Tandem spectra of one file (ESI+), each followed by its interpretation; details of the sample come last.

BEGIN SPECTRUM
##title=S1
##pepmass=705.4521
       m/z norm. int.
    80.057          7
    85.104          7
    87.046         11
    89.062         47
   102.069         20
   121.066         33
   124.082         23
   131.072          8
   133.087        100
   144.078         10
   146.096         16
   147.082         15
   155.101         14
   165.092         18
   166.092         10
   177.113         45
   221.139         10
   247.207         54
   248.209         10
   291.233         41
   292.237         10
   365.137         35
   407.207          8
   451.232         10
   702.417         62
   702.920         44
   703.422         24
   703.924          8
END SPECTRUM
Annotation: Small ions: 89.062 C4H9O2+, 87.046 C4H7O2+. RT 417 s.

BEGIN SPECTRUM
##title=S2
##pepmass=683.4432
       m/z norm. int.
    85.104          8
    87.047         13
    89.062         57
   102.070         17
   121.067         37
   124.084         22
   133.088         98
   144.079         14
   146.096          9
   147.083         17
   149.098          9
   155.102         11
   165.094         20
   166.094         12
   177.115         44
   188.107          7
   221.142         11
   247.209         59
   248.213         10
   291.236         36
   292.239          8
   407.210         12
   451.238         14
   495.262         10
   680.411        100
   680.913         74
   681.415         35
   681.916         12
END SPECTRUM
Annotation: Tentative composition C35H64NaO11+. A better scan would help confirm this. RT 419 s.

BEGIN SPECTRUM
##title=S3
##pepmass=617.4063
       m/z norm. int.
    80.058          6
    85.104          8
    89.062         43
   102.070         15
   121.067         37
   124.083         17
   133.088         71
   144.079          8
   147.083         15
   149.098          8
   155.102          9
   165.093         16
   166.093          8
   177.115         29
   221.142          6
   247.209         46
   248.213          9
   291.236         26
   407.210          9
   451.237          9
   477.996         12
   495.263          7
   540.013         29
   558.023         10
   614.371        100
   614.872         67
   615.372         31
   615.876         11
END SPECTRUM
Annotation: Tentative composition C36H57O8+. RT 420 s.

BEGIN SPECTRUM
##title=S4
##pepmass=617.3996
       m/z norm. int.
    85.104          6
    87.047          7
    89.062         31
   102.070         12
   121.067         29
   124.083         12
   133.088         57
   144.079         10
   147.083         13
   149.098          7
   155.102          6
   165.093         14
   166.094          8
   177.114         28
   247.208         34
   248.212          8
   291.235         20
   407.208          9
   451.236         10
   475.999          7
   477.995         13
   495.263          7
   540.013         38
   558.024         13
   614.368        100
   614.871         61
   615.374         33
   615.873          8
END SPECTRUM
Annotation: Tentative composition C36H57O8+. RT 421 s.

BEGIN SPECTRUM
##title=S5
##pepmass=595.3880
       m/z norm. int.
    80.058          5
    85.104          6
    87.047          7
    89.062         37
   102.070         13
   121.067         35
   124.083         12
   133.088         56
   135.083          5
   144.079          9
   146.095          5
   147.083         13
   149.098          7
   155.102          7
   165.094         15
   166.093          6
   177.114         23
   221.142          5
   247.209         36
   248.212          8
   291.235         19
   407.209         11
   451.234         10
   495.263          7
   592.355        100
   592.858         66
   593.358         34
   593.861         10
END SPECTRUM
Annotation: Tentative composition C31H56NaO9+. A better scan would help confirm this. RT 421 s.

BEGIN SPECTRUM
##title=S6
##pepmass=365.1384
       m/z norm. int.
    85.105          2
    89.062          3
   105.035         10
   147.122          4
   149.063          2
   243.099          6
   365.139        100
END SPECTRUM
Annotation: Ion C20H22NaO5+, likely [M+Na]+ of C20H22O5; structure open. Likely class: Benzene and substituted derivatives. A better scan would help confirm this. RT 425 s.
Candidates for C20H22O5 [M+Na]+, with the chance of each: Di(propylene glycol) dibenzoate, CC(COCC(C)OC(=O)c1ccccc1)OC(=O)c1ccccc1, p=20% | 2-(2-benzoyloxypropoxy)propyl benzoate, CC(COC(=O)c1ccccc1)OCC(C)OC(=O)c1ccccc1, p=11% | 3-(3-benzoyloxypropoxy)propyl benzoate, O=C(OCCCOCCCOC(=O)c1ccccc1)c1ccccc1, p=8% | something else, p=61%
Fragment ions: 365.139 precursor | 243.099 C13H16NaO3+ | 105.035 C7H5O+

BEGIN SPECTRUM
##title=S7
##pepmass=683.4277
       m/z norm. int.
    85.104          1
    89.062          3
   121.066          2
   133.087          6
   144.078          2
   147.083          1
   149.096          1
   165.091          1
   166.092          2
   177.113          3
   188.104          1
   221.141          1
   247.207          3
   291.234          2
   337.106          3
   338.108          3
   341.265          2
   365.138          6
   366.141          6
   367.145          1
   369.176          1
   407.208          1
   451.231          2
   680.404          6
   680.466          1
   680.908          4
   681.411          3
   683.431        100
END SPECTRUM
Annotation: Tentative composition C35H64NaO11+. A better scan would help confirm this. RT 426 s.
Candidates for C35H64O11 [M+Na]+, with the chance of each: CCCCCCCCCc1ccc(OCCOCCOCCOCCOCCOCCOCCOCCOCCOCCO)cc1, p=36% | something else, p=64%
Fragment ions: 683.431 precursor | 451.231 C22H36NaO8+ | 407.208 C20H32NaO7+ | 341.265 C18H38NaO4+ | 221.141 C10H21O5+ | 177.113 C8H17O4+ | 149.096 C10H13O+ | 147.083 C10H11O+ | 133.087 C6H13O3+ | 121.066 C8H9O+ | 89.062 C4H9O2+

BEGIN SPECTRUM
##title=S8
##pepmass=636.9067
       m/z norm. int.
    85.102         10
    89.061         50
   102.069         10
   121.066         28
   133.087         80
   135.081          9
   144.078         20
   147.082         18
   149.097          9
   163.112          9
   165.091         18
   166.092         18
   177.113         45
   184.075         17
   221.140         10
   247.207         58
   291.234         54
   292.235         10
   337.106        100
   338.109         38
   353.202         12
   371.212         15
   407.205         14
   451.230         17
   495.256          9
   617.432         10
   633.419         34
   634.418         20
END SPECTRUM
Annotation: Small ions: 89.061 C4H9O2+, 85.102 C6H13+. RT 426 s.

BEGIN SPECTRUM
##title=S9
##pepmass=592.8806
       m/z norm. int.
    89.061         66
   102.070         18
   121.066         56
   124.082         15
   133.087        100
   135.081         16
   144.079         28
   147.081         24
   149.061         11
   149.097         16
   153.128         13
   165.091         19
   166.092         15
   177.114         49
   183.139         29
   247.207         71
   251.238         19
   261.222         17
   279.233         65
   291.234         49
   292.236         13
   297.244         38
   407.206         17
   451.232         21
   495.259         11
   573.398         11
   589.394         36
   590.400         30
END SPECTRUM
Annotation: Small ions: 89.061 C4H9O2+. RT 427 s.

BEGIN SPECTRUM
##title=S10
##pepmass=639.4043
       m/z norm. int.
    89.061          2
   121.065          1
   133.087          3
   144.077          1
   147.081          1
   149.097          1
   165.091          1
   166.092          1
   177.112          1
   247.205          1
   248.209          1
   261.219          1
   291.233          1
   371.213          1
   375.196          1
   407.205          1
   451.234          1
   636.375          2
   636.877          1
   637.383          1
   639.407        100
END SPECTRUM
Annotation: [M+Na]+ of C33H60O10, probably Nonoxynol-9, CCCCCCCCCc1ccc(OCCOCCOCCOCCOCCOCCOCCOCCOCCO)cc1. RT 428 s.
Candidates for C33H60O10 [M+Na]+, with the chance of each: Nonoxynol-9, CCCCCCCCCc1ccc(OCCOCCOCCOCCOCCOCCOCCOCCOCCO)cc1, p=76% | something else, p=24%
Fragment ions: 639.407 precursor | 451.234 C22H36NaO8+ | 407.205 C20H32NaO7+ | 261.219 C16H30NaO+ | 177.112 C8H17O4+ from *CCOCCOCCOCCO | 149.097 C10H13O+ | 147.081 C10H11O+ | 133.087 C6H13O3+ from *CCOCCOCCO | 121.065 C8H9O+ | 89.061 C4H9O2+ from *CCOCCO

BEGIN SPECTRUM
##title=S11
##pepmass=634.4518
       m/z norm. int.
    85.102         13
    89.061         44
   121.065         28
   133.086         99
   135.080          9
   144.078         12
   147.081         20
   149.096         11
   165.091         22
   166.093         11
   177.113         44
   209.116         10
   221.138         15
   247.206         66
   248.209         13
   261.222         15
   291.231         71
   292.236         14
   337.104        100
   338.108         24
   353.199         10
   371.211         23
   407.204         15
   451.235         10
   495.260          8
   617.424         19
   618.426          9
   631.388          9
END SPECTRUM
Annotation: Tentatively Nonoxynol-9, CCCCCCCCCc1ccc(OCCOCCOCCOCCOCCOCCOCCOCCOCCO)cc1 (C33H60O10, [M+NH4]+). Likely class: Phenol ethers. RT 430 s.
Candidates for C33H60O10 [M+NH4]+, with the chance of each: Nonoxynol-9, CCCCCCCCCc1ccc(OCCOCCOCCOCCOCCOCCOCCOCCOCCO)cc1, p=51% | CCC(C)CCC(CC)c1ccc(OCCOCCOCCOCCOCCOCCOCCOCCOCCO)cc1, p=7% | CCC(C)CC(C)(CC)c1ccc(OCCOCCOCCOCCOCCOCCOCCOCCOCCO)cc1, p=6% | CCCCCCC(C)(C)c1ccc(OCCOCCOCCOCCOCCOCCOCCOCCOCCO)cc1, p=5% | something else, p=31%
Fragment ions: 617.424 C33H61O10+ | 291.231 C19H31O2+ | 261.222 C18H29O+ | 247.206 C17H27O+ | 221.138 C10H21O5+ | 209.116 C12H17O3+ | 177.113 C8H17O4+ | 165.091 C10H13O2+ | 149.096 C10H13O+ | 147.081 C10H11O+ | 135.080 C9H11O+ | 133.086 C6H13O3+ | 121.065 C8H9O+ | 89.061 C4H9O2+ | 85.102 C6H13+

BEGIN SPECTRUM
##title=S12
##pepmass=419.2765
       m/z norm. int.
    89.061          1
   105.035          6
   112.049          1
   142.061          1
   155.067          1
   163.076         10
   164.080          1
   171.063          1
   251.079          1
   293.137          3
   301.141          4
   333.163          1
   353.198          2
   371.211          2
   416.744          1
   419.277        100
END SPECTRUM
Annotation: Small ions: 112.049 C4H6N3O+, 89.061 C4H9O2+. RT 431 s.

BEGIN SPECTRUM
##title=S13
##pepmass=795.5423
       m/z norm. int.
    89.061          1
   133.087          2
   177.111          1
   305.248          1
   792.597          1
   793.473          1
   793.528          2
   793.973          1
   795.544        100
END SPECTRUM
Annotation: Tentative composition C39H80NaO14+. This ion alone may not settle the call. RT 433 s.

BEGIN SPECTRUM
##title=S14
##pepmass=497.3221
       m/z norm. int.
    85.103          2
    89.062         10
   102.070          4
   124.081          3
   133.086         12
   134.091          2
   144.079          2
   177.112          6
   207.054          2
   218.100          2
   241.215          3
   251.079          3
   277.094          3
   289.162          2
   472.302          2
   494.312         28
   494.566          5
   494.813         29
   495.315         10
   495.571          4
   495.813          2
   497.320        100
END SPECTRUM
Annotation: Small ions: 89.062 C4H9O2+, 85.103 C6H13+. RT 435 s.

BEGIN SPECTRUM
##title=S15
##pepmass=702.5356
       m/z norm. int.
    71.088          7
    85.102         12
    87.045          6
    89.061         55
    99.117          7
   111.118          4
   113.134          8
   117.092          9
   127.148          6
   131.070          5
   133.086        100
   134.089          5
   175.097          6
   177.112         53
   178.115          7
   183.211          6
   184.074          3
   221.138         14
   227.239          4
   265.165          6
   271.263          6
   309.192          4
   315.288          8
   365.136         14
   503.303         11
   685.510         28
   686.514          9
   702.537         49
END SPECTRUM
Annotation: Tentatively CCCCCCCCCCCCCOCCOCCOCCOCCOCCOCCOCCOCCOCCOCCOCCO or a related isomer (C35H72O12, [M+NH4]+). Likely class: Organooxygen compounds. RT 435 s.
Candidates for C35H72O12 [M+NH4]+, with the chance of each: CCCCCCCCCCCCCOCCOCCOCCOCCOCCOCCOCCOCCOCCOCCOCCO, p=41% | CC(C)CCCCCCCCCCOCCOCCOCCOCCOCCOCCOCCOCCOCCOCCOCCO, p=7% | something else, p=52%
Fragment ions: 702.537 precursor | 685.510 C35H73O12+ | 503.303 C22H47O12+ | 315.288 C19H39O3+ | 309.192 C14H29O7+ | 271.263 C17H35O2+ | 265.165 C12H25O6+ | 221.138 C10H21O5+ | 183.211 C13H27+ | 177.112 C8H17O4+ | 175.097 C8H15O4+ | 133.086 C6H13O3+ | 131.070 C6H11O3+ | 127.148 C9H19+ | 117.092 C6H13O2+ | 113.134 C8H17+ | 111.118 C8H15+ | 99.117 C7H15+ | 89.061 C4H9O2+ | 87.045 C4H7O2+ | 85.102 C6H13+

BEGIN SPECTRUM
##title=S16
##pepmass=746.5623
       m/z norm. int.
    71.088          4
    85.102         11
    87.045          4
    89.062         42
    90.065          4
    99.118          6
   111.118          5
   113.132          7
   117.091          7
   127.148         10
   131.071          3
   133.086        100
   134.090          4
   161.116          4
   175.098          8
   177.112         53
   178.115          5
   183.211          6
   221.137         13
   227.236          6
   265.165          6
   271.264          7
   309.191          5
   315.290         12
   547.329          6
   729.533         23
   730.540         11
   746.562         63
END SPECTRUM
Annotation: Tentative composition C37H80NO13+. RT 436 s.
Candidates for C37H76O13 [M+NH4]+, with the chance of each: CCCCCCCCCCCCCOCCOCCOCCOCCOCCOCCOCCOCCOCCOCCOCCOCCO, p=28% | CC(C)CCCCCCCCCCOCCOCCOCCOCCOCCOCCOCCOCCOCCOCCOCCOCCO, p=4% | CCCCCCC(CCCCC)COCCOCCOCCOCCOCCOCCOCCOCCOCCOCCOCCOCCO, p=3% | something else, p=65%
Fragment ions: 746.562 precursor | 730.540 C36H76NO13+ | 729.533 C37H77O13+ | 547.329 C24H51O13+ | 315.290 C19H39O3+ | 309.191 C14H29O7+ | 271.264 C17H35O2+ | 265.165 C12H25O6+ | 227.236 C15H31O+ | 221.137 C10H21O5+ | 183.211 C13H27+ | 177.112 C8H17O4+ | 175.098 C8H15O4+ | 133.086 C6H13O3+ | 127.148 C9H19+ | 117.091 C6H13O2+ | 113.132 C8H17+ | 111.118 C8H15+ | 99.118 C7H15+ | 89.062 C4H9O2+ | 87.045 C4H7O2+ | 85.102 C6H13+

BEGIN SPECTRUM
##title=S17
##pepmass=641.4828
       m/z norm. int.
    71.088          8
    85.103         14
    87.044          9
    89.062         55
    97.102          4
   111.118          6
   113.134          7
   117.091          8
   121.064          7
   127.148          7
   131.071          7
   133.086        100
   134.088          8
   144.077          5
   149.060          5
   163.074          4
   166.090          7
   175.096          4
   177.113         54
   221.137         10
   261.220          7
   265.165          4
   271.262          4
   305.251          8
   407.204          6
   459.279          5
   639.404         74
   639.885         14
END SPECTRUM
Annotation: Ion C33H69O11+, likely [M+H]+ of C33H68O11; structure open. Likely class: Organooxygen compounds. A better scan would help confirm this. RT 436 s.
Candidates for C33H68O11 [M+H]+, with the chance of each: C13-Alcohol-10-ethoxylate, CCCCCCCCCCCCCOCCOCCOCCOCCOCCOCCOCCOCCOCCOCCO, p=27% | something else, p=73%
Fragment ions: 459.279 C20H43O11+ | 305.251 C20H33O2+ | 271.262 C17H35O2+ | 265.165 C12H25O6+ | 261.220 C18H29O+ | 221.137 C10H21O5+ | 177.113 C8H17O4+ | 175.096 C8H15O4+ | 149.060 C9H9O2+ | 133.086 C6H13O3+ | 131.071 C6H11O3+ | 127.148 C9H19+ | 121.064 C8H9O+ | 117.091 C6H13O2+ | 113.134 C8H17+ | 111.118 C8H15+ | 97.102 C7H13+ | 89.062 C4H9O2+ | 87.044 C4H7O2+ | 85.103 C6H13+

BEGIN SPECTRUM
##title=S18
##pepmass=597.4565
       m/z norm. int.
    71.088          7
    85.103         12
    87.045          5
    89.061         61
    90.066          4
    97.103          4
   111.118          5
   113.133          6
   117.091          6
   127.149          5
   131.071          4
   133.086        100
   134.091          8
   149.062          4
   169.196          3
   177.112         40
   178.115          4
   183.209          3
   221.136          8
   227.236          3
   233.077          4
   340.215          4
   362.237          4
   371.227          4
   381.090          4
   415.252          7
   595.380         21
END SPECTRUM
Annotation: Ion C31H65O10+, likely [M+H]+ of C31H64O10; structure open. Likely class: Organooxygen compounds. A better scan would help confirm this. RT 439 s.
Candidates for C31H64O10 [M+H]+, with the chance of each: CCCCCCCCCCCCCOCCOCCOCCOCCOCCOCCOCCOCCOCCO, p=23% | CC(C)CCCCCCCCCCOCCOCCOCCOCCOCCOCCOCCOCCOCCO, p=4% | CCCCCCCCCCC(C)COCCOCCOCCOCCOCCOCCOCCOCCOCCO, p=3% | something else, p=70%
Fragment ions: 415.252 C18H39O10+ | 371.227 C16H35O9+ | 221.136 C17H17+ | 177.112 C8H17O4+ | 149.062 C9H9O2+ | 133.086 C6H13O3+ | 127.149 C9H19+ | 117.091 C6H13O2+ | 113.133 C8H17+ | 111.118 C8H15+ | 89.061 C4H9O2+ | 87.045 C4H7O2+ | 85.103 C6H13+

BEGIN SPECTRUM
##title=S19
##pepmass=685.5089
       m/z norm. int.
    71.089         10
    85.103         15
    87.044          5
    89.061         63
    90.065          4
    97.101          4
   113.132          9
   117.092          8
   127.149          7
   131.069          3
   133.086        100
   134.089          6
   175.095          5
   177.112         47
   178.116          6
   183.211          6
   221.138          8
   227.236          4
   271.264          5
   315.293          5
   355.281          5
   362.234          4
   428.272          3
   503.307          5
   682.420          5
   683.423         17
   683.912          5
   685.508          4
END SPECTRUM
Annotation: Ion C35H73O12+, likely [M+H]+ of C35H72O12; structure open. Likely class: Organooxygen compounds. RT 439 s.
Candidates for C35H72O12 [M+H]+, with the chance of each: CCCCCCCCCCCCCOCCOCCOCCOCCOCCOCCOCCOCCOCCOCCOCCO, p=42% | CC(C)CCCCCCCCCCOCCOCCOCCOCCOCCOCCOCCOCCOCCOCCOCCO, p=5% | something else, p=53%
Fragment ions: 685.508 precursor | 503.307 C22H47O12+ | 315.293 C19H39O3+ | 271.264 C17H35O2+ | 221.138 C10H21O5+ | 183.211 C13H27+ | 177.112 C8H17O4+ | 133.086 C6H13O3+ | 127.149 C9H19+ | 117.092 C6H13O2+ | 113.132 C8H17+ | 89.061 C4H9O2+ | 87.044 C4H7O2+ | 85.103 C6H13+

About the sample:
Organism or sample type: Homo sapiens
Acquired on: maXis
Preparation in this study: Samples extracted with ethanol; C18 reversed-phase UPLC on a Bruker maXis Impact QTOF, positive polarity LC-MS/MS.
Material: oral cavity swab
Method: C18 RP-UPLC maXis Impact positive mode
Clinical group: healthy late preterm infant
Tags: SEED, untargeted metabolomics, skin, fecal, oral
Accession: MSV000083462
